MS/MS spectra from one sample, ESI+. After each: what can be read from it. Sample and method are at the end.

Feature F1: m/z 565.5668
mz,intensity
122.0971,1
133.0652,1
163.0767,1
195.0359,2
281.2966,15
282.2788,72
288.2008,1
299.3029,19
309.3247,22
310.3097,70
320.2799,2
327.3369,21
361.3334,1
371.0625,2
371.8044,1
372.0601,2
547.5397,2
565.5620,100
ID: Ranked ion formulas (unconfirmed): C36H73N2O2+ 0.42. Retention 12.1 min.

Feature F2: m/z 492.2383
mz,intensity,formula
91.0548,8,C7H7+
105.0700,26,C8H9+
107.0490,35,C7H7O+
121.0648,10,C8H9O+
133.0655,41,C9H9O+
145.0662,29,C10H9O+
147.0802,8,C10H11O+
159.0813,16,C11H11O+
163.0750,60,C10H11O2+
171.0798,9,C12H11O+
189.0914,13,C12H13O2+
207.1024,8,C12H15O3+
269.1176,10,C17H17O3+
295.1346,11,C19H19O3+
325.1408,12,
351.1561,9,
457.2046,9,C29H29O5+
492.2371,100,C29H34NO6+ (precursor)
ID: C29H34NO6+; most likely C29H30O6 as [M+NH4]+. No structure assigned. (p = 0.95). Retention 11.9 min.
Possible structures for C29H30O6 [M+NH4]+ (probability): 0.09 c1ccc(OCC2CO2)c(Cc2cccc(Cc3ccccc3OCC3CO3)c2OCC2CO2)c1 | 0.06 CC(c1ccc(OCC2CO2)cc1)(c1ccc(OCC2CO2)cc1)c1ccc(OCC2CO2)cc1 | 0.04 c1cc(OCC2CO2)ccc1Cc1ccc(Cc2ccc(OCC3CO3)cc2)c(OCC2CO2)c1 | 0.81 none of these

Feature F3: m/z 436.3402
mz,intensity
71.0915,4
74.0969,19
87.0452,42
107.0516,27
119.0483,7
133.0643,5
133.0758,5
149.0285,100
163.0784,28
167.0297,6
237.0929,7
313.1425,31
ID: Tentative composition C26H46NO4+. This scan alone may not settle the call. Much of the strong signal is not assigned to this ion. Retention 12.0 min.

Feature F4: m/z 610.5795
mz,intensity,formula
73.0488,3,
147.0705,2,
221.0927,3,
266.9974,5,
267.9862,2,
272.2564,12,
281.0520,4,
320.3308,10,C22H42N+
327.9737,2,
338.3346,10,
352.3572,3,
355.0657,29,
356.0668,26,
401.9779,2,
574.5455,13,
578.1120,2,
592.5704,100,C38H74NO3+
610.5709,28,C38H76NO4+ (precursor)
ID: C38H76NO4+; most likely C38H75NO4 as [M+H]+. No structure assigned. This scan alone may not settle the call. (p = 0.72). Retention 11.9 min.

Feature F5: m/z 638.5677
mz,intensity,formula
97.1038,3,
135.1170,3,
247.2449,4,
265.2505,3,
339.2905,100,C21H39O3+
355.3738,12,
356.3718,9,
364.3606,4,C24H46NO+
365.3647,4,
381.3792,4,
382.3865,10,
509.4924,7,C33H65O3+
509.5079,4,C37H65+
593.5898,4,
603.5334,67,C39H71O4+
620.6172,80,
621.5457,4,
638.5626,6,
ID: C39H76NO5+; most likely C39H72O5 as [M+NH4]+. No structure assigned. Class: Glycerolipids. This scan alone may not settle the call. (p = 0.74). Retention 12.0 min.

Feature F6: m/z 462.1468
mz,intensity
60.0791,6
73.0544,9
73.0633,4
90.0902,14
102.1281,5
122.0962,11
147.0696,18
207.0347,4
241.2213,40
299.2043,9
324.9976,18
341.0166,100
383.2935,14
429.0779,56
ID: Likely siloxane background ion. (p = 0.95). Retention 12.1 min.

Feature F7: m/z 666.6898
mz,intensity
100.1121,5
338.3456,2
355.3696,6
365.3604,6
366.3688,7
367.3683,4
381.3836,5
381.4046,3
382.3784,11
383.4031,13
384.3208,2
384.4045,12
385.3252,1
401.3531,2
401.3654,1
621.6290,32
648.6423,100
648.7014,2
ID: Precursor loses C2H7N to 621.6290. By mass alone: 100.1121 C6H14N+. Retention 11.9 min.

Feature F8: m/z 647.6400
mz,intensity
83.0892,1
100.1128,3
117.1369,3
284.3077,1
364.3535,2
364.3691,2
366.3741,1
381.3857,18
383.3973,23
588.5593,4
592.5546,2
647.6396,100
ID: Ranked ion formulas (unconfirmed): C42H83N2O2+ 0.26. By mass alone: 100.1128 C6H14N+. Retention 11.9 min.

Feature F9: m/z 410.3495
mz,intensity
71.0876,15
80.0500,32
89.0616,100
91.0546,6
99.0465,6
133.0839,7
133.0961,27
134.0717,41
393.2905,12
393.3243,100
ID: Precursor loses NH3 to 393.3243. By mass alone: 133.0961 C5H13N2O2+, 91.0546 C7H7+, 80.0500 C5H6N+. Retention 11.7 min.

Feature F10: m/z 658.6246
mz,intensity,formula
105.0708,9,C8H9+
122.0976,2,
358.3103,50,C24H40NO+
359.3159,2,
375.3353,22,C24H43N2O+
385.3348,2,
386.3415,52,C26H44NO+
401.3408,2,
402.3577,1,
403.3686,22,C26H47N2O+
640.5873,9,
641.5959,100,C42H77N2O2+
642.5862,1,
642.6072,1,
ID: Tentative composition C42H80N3O2+. (p = 0.65). Retention 11.8 min.
Possible structures for C42H76N2O2 [M+NH4]+ (probability): 0.20 CCCCCCCCCCCCCCCCCC(=O)NCc1cccc(CNC(=O)CCCCCCCCCCCCCCC)c1 (in silico) | 0.80 none of these

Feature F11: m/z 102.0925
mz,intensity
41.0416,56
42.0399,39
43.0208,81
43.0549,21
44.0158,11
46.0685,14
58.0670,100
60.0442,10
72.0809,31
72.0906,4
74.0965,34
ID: Composition C5H12NO+; not identified further. Much of the strong signal is not assigned to this ion. Retention 11.9 min.

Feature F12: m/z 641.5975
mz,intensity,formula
105.0701,23,C8H9+
122.0960,3,
219.2140,1,
232.1732,1,
266.2385,2,
294.2809,2,
358.3095,85,C24H40NO+
359.3149,1,
375.3369,21,C24H43N2O+
386.3403,100,C26H44NO+
387.3403,2,
403.3690,26,C26H47N2O+
557.2430,2,
623.4412,3,
641.5939,93,C42H77N2O2+ (precursor)
ID: C42H77N2O2+; most likely C42H76N2O2 as [M+H]+. No structure assigned. (p = 0.89). Retention 11.8 min.
Possible structures for C42H76N2O2 [M+H]+ (probability): 0.21 CCCCCCCCCCCCCCCCCC(=O)NCc1cccc(CNC(=O)CCCCCCCCCCCCCCC)c1 (in silico) | 0.79 none of these

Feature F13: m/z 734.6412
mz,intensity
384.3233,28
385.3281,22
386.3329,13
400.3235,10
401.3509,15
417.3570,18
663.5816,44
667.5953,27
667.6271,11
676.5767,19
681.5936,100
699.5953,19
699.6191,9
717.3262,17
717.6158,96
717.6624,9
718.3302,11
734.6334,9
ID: Ranked ion formulas (unconfirmed): C44H84N3O5+ 0.29. Precursor loses NH3 to 717.6158. Retention 12.3 min.

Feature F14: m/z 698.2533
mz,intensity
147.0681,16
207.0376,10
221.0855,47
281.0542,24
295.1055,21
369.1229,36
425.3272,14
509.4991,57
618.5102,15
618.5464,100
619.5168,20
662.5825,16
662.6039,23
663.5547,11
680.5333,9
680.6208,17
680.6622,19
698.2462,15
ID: Likely siloxane background ion. This scan alone may not settle the call. (p = 0.93). Retention 11.9 min.

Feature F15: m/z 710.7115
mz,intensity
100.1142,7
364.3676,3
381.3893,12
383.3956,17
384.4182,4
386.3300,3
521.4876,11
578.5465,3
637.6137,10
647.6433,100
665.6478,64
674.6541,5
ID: Ranked ion formulas (unconfirmed): C49H92NO+ 0.14. Retention 11.8 min.

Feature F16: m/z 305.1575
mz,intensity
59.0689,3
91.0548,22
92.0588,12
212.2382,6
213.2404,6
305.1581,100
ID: Ranked ion formulas (unconfirmed): C12H26NaO7+ 0.14. By mass alone: 91.0548 C7H7+. Possible markers: 91.0548 (benzyl or tropylium). Retention 11.8 min.

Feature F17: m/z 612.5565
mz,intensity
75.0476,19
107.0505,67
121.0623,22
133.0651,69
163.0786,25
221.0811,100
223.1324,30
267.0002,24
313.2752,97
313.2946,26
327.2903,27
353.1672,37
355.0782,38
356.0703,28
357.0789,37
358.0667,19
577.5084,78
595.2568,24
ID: Composition C37H74NO5+; not identified further. Retention 12.1 min.

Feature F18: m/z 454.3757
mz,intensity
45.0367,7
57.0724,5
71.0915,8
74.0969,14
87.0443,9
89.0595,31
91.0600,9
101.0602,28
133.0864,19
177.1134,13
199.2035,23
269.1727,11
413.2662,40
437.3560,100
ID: By mass alone: 89.0595 C4H9O2+, 87.0443 C4H7O2+, 74.0969 C4H12N+. Possible markers: 89.0595 (polyethylene glycol unit). Retention 11.9 min.

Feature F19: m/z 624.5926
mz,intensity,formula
83.0886,4,
90.0901,3,
221.0821,2,
281.0452,2,
290.2490,6,C19H32NO+
309.3203,5,
334.3431,12,
335.2485,2,
352.3565,17,C23H46NO+
356.2177,2,
526.4606,3,
526.4942,8,
565.5515,6,C37H73O3+
565.5814,3,
588.5695,14,C39H74NO2+
606.4415,8,
606.5422,10,
606.5792,100,C39H76NO3+
ID: A weak lead: Cer 39:1;O3, C39H77NO4, [M+H]+. (p = 0.52). Retention 12.2 min.

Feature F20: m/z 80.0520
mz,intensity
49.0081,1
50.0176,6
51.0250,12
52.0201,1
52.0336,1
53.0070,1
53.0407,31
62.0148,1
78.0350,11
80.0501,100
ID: Composition C5H6N+; not identified further. Retention 11.9 min.

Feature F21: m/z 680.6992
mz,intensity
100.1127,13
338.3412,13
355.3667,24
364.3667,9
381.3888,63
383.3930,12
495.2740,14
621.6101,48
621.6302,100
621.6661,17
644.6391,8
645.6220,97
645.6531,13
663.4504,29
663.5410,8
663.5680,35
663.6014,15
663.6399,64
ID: Precursor loses C3H9N to 621.6302. By mass alone: 100.1127 C6H14N+. Retention 11.8 min.

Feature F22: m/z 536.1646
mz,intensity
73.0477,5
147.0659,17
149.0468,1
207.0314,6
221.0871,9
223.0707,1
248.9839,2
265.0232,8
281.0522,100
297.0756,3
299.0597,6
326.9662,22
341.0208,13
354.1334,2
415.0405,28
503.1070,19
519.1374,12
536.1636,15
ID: Likely siloxane background ion. (p = 0.95). Retention 11.9 min.

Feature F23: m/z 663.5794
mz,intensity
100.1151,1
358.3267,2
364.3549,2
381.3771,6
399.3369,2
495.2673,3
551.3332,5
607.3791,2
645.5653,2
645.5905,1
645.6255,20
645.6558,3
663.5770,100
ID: Tentative composition C42H76N2NaO2+. This ion alone may not settle the call. Retention 11.8 min.

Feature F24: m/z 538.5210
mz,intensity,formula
73.0288,3,
73.0469,1,
149.0668,4,
281.0410,6,
282.0471,6,
282.2780,100,C18H36NO+
283.0430,22,
283.2701,14,
284.0468,6,
300.2823,11,
ID: Likely 2-(hexadecanoylamino)ethyl hexadecanoate, CCCCCCCCCCCCCCCC(=O)NCCOC(=O)CCCCCCCCCCCCCCC or a close isomer (C34H67NO3, [M+H]+). Class: Fatty Acyls. (p = 0.72). Retention 11.8 min.
Possible structures for C34H67NO3 [M+H]+ (probability): 0.72 2-(hexadecanoylamino)ethyl hexadecanoate, CCCCCCCCCCCCCCCC(=O)NCCOC(=O)CCCCCCCCCCCCCCC | 0.28 none of these

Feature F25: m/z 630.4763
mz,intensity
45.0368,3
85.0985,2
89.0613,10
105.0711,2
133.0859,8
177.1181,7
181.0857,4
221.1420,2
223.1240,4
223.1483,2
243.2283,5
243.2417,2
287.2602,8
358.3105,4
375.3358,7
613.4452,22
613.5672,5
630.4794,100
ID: By mass alone: 105.0711 C8H9+, 89.0613 C4H9O2+. Possible markers: 89.0613 (polyethylene glycol unit). Retention 12.2 min.

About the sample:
Source given for the study: unidentified soil organisms
Instrument: TripleTOF 5600
Sample: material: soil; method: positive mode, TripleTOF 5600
Study: Nitrogen deposition soil samples
Keywords: untargeted soil metabolomics
Repository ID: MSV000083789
